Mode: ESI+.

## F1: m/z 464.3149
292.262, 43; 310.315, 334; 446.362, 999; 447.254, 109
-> Ion formula C23H47NO6P+; adduct and structure open. A better scan would help confirm this. Much of the strong signal is not assigned to this ion. Eluted at 1367 s.

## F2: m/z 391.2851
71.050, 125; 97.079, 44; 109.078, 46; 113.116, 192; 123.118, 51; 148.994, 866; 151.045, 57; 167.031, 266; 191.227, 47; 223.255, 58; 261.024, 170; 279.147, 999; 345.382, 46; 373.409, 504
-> C24H39O4+; most likely C24H38O4 as [M+H]+. No structure assigned. Much of the strong signal is not assigned to this ion. Eluted at 1320 s.

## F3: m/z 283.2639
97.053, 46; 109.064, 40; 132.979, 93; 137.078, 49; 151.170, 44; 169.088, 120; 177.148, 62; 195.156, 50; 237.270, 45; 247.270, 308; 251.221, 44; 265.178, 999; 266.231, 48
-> Ion formula C18H35O2+; adduct and structure open. A better scan would help confirm this. Much of the strong signal is not assigned to this ion. Eluted at 1327 s.

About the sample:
Source: Homo sapiens
Acquired on: LTQ Orbitrap Velos
Material: primary lung fibroblasts
Treatment: mock infection (no virus)
Time: 36 h
Method: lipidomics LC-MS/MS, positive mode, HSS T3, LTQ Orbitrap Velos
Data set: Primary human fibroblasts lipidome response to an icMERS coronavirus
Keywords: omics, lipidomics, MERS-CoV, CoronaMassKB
